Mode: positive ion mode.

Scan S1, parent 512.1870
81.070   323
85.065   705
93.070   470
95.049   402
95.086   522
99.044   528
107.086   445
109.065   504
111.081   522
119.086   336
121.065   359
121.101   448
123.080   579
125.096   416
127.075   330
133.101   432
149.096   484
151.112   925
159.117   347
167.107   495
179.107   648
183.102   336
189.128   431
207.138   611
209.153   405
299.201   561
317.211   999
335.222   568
By mass alone: 159.117 C12H15+, 151.112 C10H15O+, 127.075 C7H11O2+, 125.096 C8H13O+, 121.065 C8H9O+, 119.086 C9H11+, 111.081 C7H11O+, 109.065 C7H9O+, 107.086 C8H11+, 99.044 C5H7O2+, 95.086 C7H11+, 95.049 C6H7O+, 93.070 C7H9+, 85.065 C5H9O+, 81.070 C6H9+. Candidate ion formulas, none certain: C18H36NNaO12P+ 0.10. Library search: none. RT 10.5 min.

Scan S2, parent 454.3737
83.086   35
85.101   854 "C6H13+"
87.044   47 "C4H7O2+"
87.080   22
89.060   999 "C4H9O2+"
97.101   24
99.117   60 "C7H15+"
103.075   63 "C5H11O2+"
117.091   28
131.070   24
131.107   36
133.086   856
141.164   66 "C10H21+"
151.097   26
175.097   21
177.112   145 "C8H17O4+"
185.190   23
195.123   43 "C8H19O5+"
199.206   57 "C13H27O+"
221.138   73 "C10H21O5+"
229.216   54 "C14H29O2+"
239.149   284 "C10H23O6+"
243.232   94 "C15H31O2+"
273.243   24
279.181   33
283.176   26
297.191   33
437.348   178 "C23H49O7+ (loss of NH3)"
Likely formula C23H48O7 ([M+NH4]+, ion C23H52NO7+). Likely class: Organooxygen compounds. Confidence 0.98. RT 10.7 min.
Structure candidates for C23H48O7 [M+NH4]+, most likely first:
- CCCCCCCCCCCOCCOCCOCCOCCOCCOCCO (10%)
- CCCCCCCCCCOCC(C)OCCOCCOCCOCCOCCO (in silico) (10%)
- other (80%)

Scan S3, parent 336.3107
81.070   106 "C6H9+"
83.086   44 "C6H11+"
85.101   243 "C6H13+"
86.105   110
89.060   999
90.063   297
93.070   45 "C7H9+"
95.086   88 "C7H11+"
97.101   42 "C7H13+"
107.071   52 "C4H11O3+"
107.085   48 "C8H11+"
109.101   64 "C8H13+"
121.101   39
123.117   41 "C9H15+"
133.086   330
133.101   55
134.089   147
151.097   148 "C6H15O4+"
195.123   99
196.126   108
213.185   89
245.227   66
261.186   35
263.238   80
280.263   58
291.253   78 "C16H35O4+ (loss of C2H7N)"
301.216   70
319.226   53
Likely Triethylene Glycol Monododecyl Ether, CCCCCCCCCCCCOCCOCCOCCO or a close isomer (C18H38O4, [M+NH4]+). Confidence 0.77. RT 10.5 min.
Structure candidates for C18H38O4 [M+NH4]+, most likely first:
- Triethylene Glycol Monododecyl Ether, CCCCCCCCCCCCOCCOCCOCCO (31%)
- other (69%)

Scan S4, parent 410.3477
83.086   60 "C6H11+"
85.101   385 "C6H13+"
87.044   57 "C4H7O2+"
87.081   13
89.060   999
97.101   21
99.117   34
103.075   33
107.070   11
117.091   36
129.091   15
131.107   94 "C7H15O2+"
133.086   95
141.164   37
147.102   43 "C7H15O3+"
149.117   10
151.097   15
177.112   106
185.190   29
195.123   13
229.216   215
235.154   26
253.165   22
273.242   38
287.258   13
335.279   27
375.310   10
393.321   159 "C21H45O6+ (loss of NH3)"
Tentatively 2-[2-[2-[2-(2-undecoxyethoxy)ethoxy]ethoxy]ethoxy]ethanol, CCCCCCCCCCCOCCOCCOCCOCCOCCO or a related isomer (C21H44O6, [M+NH4]+). Likely class: Organooxygen compounds. Confidence 0.51. RT 10.6 min.

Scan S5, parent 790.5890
81.070   16
87.044   29
97.065   39
99.081   60 "C6H11O+"
101.096   41 "C6H13O+"
109.065   11
115.075   184 "C6H11O2+"
117.091   999 "C6H13O2+"
157.123   25
159.138   18
173.117   12
175.133   419 "C9H19O3+"
233.175   155 "C12H25O4+"
291.217   34
349.259   11
447.348   20
Likely CC(O)COC(C)COC(C)COC(C)COC(C)COC(C)COC(C)COC(C)COC(C)COC(C)COC(C)COC(C)COC(C)CO (C39H80O14, [M+NH4]+). Likely class: Organooxygen compounds. Confidence 0.76. RT 10.2 min.
Structure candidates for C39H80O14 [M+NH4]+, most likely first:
- CC(O)COC(C)COC(C)COC(C)COC(C)COC(C)COC(C)COC(C)COC(C)COC(C)COC(C)COC(C)COC(C)CO (76%)
- other (24%)

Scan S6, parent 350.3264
83.086   57 "C6H11+"
84.089   30
85.101   472 "C6H13+"
86.105   195
87.044   93 "C4H7O2+"
87.081   78 "C5H11O+"
88.047   22
88.084   22
89.060   999
90.063   221
97.101   26
99.117   36
103.076   88 "C5H11O2+"
104.079   24
107.070   24
131.107   80 "C7H15O2+"
132.110   33
133.086   68
134.090   22
141.164   23
147.102   41 "C7H15O3+"
229.216   47
230.221   32
243.231   29
244.236   21
287.259   24
288.261   31
305.269   76 "C17H37O4+ (loss of C2H7N)"
Likely formula C19H40O4 ([M+NH4]+, ion C19H44NO4+). Confidence 0.89. RT 10.7 min.

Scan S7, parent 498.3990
83.086   32
85.101   543 "C6H13+"
87.044   73 "C4H7O2+"
87.081   98 "C5H11O+"
89.060   999 "C4H9O2+"
97.101   19
99.117   56 "C7H15+"
103.075   63 "C5H11O2+"
107.086   13
117.091   32
131.070   32
131.107   62 "C7H15O2+"
133.086   591
141.164   64 "C10H21+"
177.112   163 "C8H17O4+"
185.190   50 "C12H25O+"
195.122   26
221.139   41 "C10H21O5+"
229.217   88 "C14H29O2+"
239.149   99 "C10H23O6+"
243.232   125 "C15H31O2+"
273.242   40 "C16H33O3+"
279.180   16
283.176   55 "C12H27O7+"
287.258   28
341.216   15
481.374   73 "C25H53O8+ (loss of NH3)"
498.400   18 "C25H56NO8+ (precursor)"
Tentatively CCCCCCCCCCCOCCOCCOCCOCCOCCOCCOCCO or a related isomer (C25H52O8, [M+NH4]+). Likely class: Organooxygen compounds. Confidence 0.51. RT 10.7 min.

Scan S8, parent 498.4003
83.086   68 "C6H11+"
85.065   11
85.101   441 "C6H13+"
87.044   83 "C4H7O2+"
87.081   11
89.060   999 "C4H9O2+"
97.101   26
99.117   31
103.075   27
107.070   11
117.091   101 "C6H13O2+"
129.091   17
131.070   14
131.107   73 "C7H15O2+"
133.086   171
135.101   12
141.164   33
147.102   27
161.117   23
175.133   15
177.112   106 "C8H17O4+"
185.190   31
191.128   12
229.216   195 "C14H29O2+"
235.154   11
273.242   61 "C16H33O3+"
283.175   11
481.374   43 "C25H53O8+ (loss of NH3)"
Tentatively CCCCCCCCCCCOCCOCCOCCOCCOCCOCCOCCO or a related isomer (C25H52O8, [M+NH4]+). Likely class: Organooxygen compounds. Confidence 0.51. RT 10.6 min.

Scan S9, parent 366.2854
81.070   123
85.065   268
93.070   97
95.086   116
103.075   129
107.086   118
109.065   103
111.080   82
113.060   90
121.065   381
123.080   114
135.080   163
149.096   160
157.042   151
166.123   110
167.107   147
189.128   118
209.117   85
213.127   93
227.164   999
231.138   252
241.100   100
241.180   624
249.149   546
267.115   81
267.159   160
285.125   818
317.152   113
Best ion formula, uncertain: C18H40NO6+. Another ion of the same compound would help confirm this. Some main peaks are unassigned, so the spectrum may be mixed. RT 10.2 min.

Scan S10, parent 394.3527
83.086   103 "C6H11+"
85.101   882 "C6H13+"
86.105   122
87.044   107 "C4H7O2+"
87.081   39
89.060   999
90.063   116
97.101   42 "C7H13+"
99.117   98 "C7H15+"
103.075   54 "C5H11O2+"
107.070   30
117.091   95 "C6H13O2+"
131.107   51 "C7H15O2+"
133.086   278
135.102   28
141.164   120 "C10H21+"
147.102   31
151.097   30
175.133   40
185.190   100 "C12H25O+"
191.128   58 "C9H19O4+"
209.138   56 "C9H21O5+"
229.216   93
273.243   171
291.253   29
331.285   28
349.295   670 "C19H41O5+ (loss of C2H7N)"
394.350   377 "C21H48NO5+ (precursor)"
Likely formula C21H44O5 ([M+NH4]+, ion C21H48NO5+). This scan alone may not settle the call. Confidence 0.84. RT 10.6 min.

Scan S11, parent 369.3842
85.066   10
86.098   24
95.087   21
109.101   12
324.326   999 "C21H42NO+ (loss of C2H7N)"
369.383   641 "C23H49N2O+ (precursor)"
Likely Stearamidopropyl dimethylamine, CCCCCCCCCCCCCCCCCC(=O)NCCCN(C)C or a close isomer (C23H48N2O, [M+H]+). Likely class: Fatty Acyls. Confidence 0.81. RT 10.3 min.
Structure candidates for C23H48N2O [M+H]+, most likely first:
- Stearamidopropyl dimethylamine, CCCCCCCCCCCCCCCCCC(=O)NCCCN(C)C (81%)
- other (19%)

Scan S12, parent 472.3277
85.065   287 "C5H9O+"
93.070   201 "C7H9+"
95.049   169 "C6H7O+"
95.086   193 "C7H11+"
97.065   157 "C6H9O+"
99.044   208 "C5H7O2+"
107.086   203 "C8H11+"
109.065   186 "C7H9O+"
111.081   203 "C7H11O+"
121.101   159
123.081   184
123.117   155 "C9H15+"
125.096   213 "C8H13O+"
127.076   142 "C7H11O2+"
133.101   177
145.101   154
149.096   171
151.112   249 "C10H15O+"
153.091   143 "C9H13O2+"
167.107   305 "C10H15O2+"
205.123   196 "C13H17O2+"
207.138   143 "C13H19O2+"
223.133   299 "C13H19O3+"
223.169   147 "C14H23O2+"
241.144   999 "C13H21O4+"
241.179   189 "C14H25O3+"
251.164   142 "C15H23O3+"
391.249   200 "C23H35O5+ (loss of C2H11NO2)"
Likely formula C25H42O7 ([M+NH4]+, ion C25H46NO7+). Confidence 0.80. RT 10.3 min.

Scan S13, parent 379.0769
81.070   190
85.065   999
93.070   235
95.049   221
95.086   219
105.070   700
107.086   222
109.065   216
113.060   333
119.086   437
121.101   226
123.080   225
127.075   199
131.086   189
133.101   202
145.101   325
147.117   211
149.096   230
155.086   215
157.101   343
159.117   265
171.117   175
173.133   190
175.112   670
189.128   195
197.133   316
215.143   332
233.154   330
By mass alone: 173.133 C13H17+, 171.117 C13H15+, 159.117 C12H15+, 157.101 C12H13+, 155.086 C12H11+, 147.117 C11H15+, 131.086 C10H11+, 127.075 C7H11O2+, 119.086 C9H11+, 113.060 C6H9O2+, 109.065 C7H9O+, 107.086 C8H11+, 105.070 C8H9+, 95.086 C7H11+, 95.049 C6H7O+, 93.070 C7H9+, 85.065 C5H9O+, 81.070 C6H9+. Candidate ion formulas, none certain: C16H20BrN4O2+ 0.29. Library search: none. RT 10.2 min.

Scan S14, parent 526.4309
81.070   231 "C6H9+"
85.065   462 "C5H9O+"
85.101   290 "C6H13+"
89.060   999
93.070   342 "C7H9+"
95.049   270 "C6H7O+"
95.086   330 "C7H11+"
99.044   336 "C5H7O2+"
107.086   413 "C8H11+"
109.065   300 "C7H9O+"
109.101   218 "C8H13+"
111.081   341 "C7H11O+"
119.086   251 "C9H11+"
121.101   347
123.081   284
125.096   333 "C8H13O+"
133.086   277
133.101   245
147.117   211 "C11H15+"
149.096   334
151.112   339 "C10H15O+"
153.091   226 "C9H13O2+"
165.091   327 "C10H13O2+"
167.107   568 "C10H15O2+"
179.106   227 "C11H15O2+"
183.102   314 "C10H15O3+"
229.216   297 "C14H29O2+"
526.433   312 "C27H60NO8+ (precursor)"
Likely formula C27H56O8 ([M+NH4]+, ion C27H60NO8+). This scan alone may not settle the call. Confidence 0.79. RT 10.6 min.

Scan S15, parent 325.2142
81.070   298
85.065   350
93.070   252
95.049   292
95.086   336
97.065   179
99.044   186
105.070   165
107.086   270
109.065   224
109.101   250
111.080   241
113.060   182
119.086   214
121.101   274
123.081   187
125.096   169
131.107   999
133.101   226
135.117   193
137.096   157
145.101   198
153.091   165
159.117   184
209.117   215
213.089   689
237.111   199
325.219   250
By mass alone: 159.117 C12H15+, 153.091 C9H13O2+, 137.096 C9H13O+, 135.117 C10H15+, 131.107 C7H15O2+, 125.096 C8H13O+, 119.086 C9H11+, 113.060 C6H9O2+, 111.080 C7H11O+, 109.101 C8H13+, 109.065 C7H9O+, 107.086 C8H11+, 105.070 C8H9+, 99.044 C5H7O2+, 97.065 C6H9O+, 95.086 C7H11+, 95.049 C6H7O+, 93.070 C7H9+, 85.065 C5H9O+, 81.070 C6H9+. Candidate ion formulas, none certain: C15H34O5P+ 0.09. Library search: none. RT 10.3 min.

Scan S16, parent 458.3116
81.070   238 "C6H9+"
85.065   715 "C5H9O+"
93.070   433 "C7H9+"
95.049   234 "C6H7O+"
95.086   332 "C7H11+"
99.044   390 "C5H7O2+"
107.086   420 "C8H11+"
109.065   495 "C7H9O+"
111.080   332 "C7H11O+"
121.065   558 "C8H9O+"
121.101   227
122.073   459 "C8H10O+•"
123.081   321
125.096   324 "C8H13O+"
133.101   323
135.080   315
149.096   516
151.112   385 "C10H15O+"
153.091   273 "C9H13O2+"
167.107   698 "C10H15O2+"
175.112   222 "C12H15O+"
183.102   251 "C10H15O3+"
189.128   263 "C13H17O+"
193.123   224 "C12H17O2+"
249.149   656 "C15H21O3+"
250.157   624 "C15H22O3+•"
251.164   225 "C15H23O3+"
377.061   999
Best ion formula, uncertain: C24H44NO7+. Confidence 0.56. RT 10.2 min.

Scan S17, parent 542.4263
83.086   63 "C6H11+"
85.065   14
85.101   466 "C6H13+"
87.044   82 "C4H7O2+"
87.081   25
89.060   999 "C4H9O2+"
97.101   22
99.117   47 "C7H15+"
103.075   12
117.091   60 "C6H13O2+"
131.070   18
131.107   125 "C7H15O2+"
133.086   300
141.164   65 "C10H21+"
147.102   18
175.133   30
177.112   96 "C8H17O4+"
185.190   64 "C12H25O+"
191.128   18
195.123   42 "C8H19O5+"
221.138   24
229.216   169 "C14H29O2+"
235.154   12
239.149   57 "C10H23O6+"
273.243   121 "C16H33O3+"
287.258   26
525.400   42 "C27H57O9+ (loss of NH3)"
542.427   18 "C27H60NO9+ (precursor)"
Tentatively CCCCCCCCCCCOCCOCCOCCOCCOCCOCCOCCOCCO or a related isomer (C27H56O9, [M+NH4]+). Likely class: Organooxygen compounds. Confidence 0.50. RT 10.6 min.

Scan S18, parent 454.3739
83.086   98 "C6H11+"
85.101   869 "C6H13+"
87.044   100 "C4H7O2+"
87.081   36
89.060   999 "C4H9O2+"
97.101   35
99.117   97 "C7H15+"
103.075   45 "C5H11O2+"
117.091   170 "C6H13O2+"
129.091   23
131.070   21
131.107   48 "C7H15O2+"
133.086   274
135.102   30
141.164   137 "C10H21+"
147.102   51 "C7H15O3+"
175.133   57 "C9H19O3+"
177.112   58 "C8H17O4+"
185.190   135 "C12H25O+"
191.128   34
221.138   34
229.216   153 "C14H29O2+"
273.242   252
279.180   14
297.191   19
331.284   16
379.305   24
437.347   139 "C23H49O7+ (loss of NH3)"
Tentatively CCCCCCCCCCCOCCOCCOCCOCCOCCOCCO or a related isomer (C23H48O7, [M+NH4]+). Likely class: Organooxygen compounds. Confidence 0.51. RT 10.6 min.

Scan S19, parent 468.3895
81.070   42 "C6H9+"
83.086   42 "C6H11+"
85.065   71 "C5H9O+"
85.101   233 "C6H13+"
89.060   999
93.070   65 "C7H9+"
95.049   42 "C6H7O+"
95.086   60 "C7H11+"
99.044   51 "C5H7O2+"
107.086   71 "C8H11+"
109.065   51 "C7H9O+"
109.101   42 "C8H13+"
121.101   46
123.080   60
125.096   63 "C8H13O+"
133.086   634
149.096   59
151.113   67 "C10H15O+"
163.112   43 "C11H15O+"
167.107   84 "C10H15O2+"
177.113   177
183.102   44 "C10H15O3+"
207.138   52 "C13H19O2+"
283.175   462 "C12H27O7+"
383.268   49
401.270   76
419.291   65
451.377   131
Likely formula C24H50O7 ([M+NH4]+, ion C24H54NO7+). Likely class: Organooxygen compounds. Confidence 0.78. RT 10.7 min.
Structure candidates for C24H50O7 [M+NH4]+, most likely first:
- Hexaethylene glycol monododecyl ether, CCCCCCCCCCCCOCCOCCOCCOCCOCCOCCO (38%)
- CCCCCCCCCCC(C)OCCOCCOCCOCCOCCOCCO (in silico) (5%)
- other (57%)

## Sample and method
Source given for the study: environmental samples
Mass spectrometer: Q Exactive
Study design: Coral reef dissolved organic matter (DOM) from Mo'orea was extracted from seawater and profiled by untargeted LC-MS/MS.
Setting: coral reef, Mo'orea
Material: seawater DOM (PPL extract)
Method: Q Exactive LC-MS/MS, PPL extract
Title: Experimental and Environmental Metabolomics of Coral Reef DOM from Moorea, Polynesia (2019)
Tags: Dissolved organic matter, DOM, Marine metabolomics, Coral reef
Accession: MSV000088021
